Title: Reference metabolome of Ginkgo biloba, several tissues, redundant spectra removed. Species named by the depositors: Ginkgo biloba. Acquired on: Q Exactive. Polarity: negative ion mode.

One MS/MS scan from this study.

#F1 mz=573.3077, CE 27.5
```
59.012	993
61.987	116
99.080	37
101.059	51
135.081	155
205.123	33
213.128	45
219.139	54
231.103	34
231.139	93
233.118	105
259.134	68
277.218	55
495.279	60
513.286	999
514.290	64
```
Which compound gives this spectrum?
Tentative composition C32H45O9-.
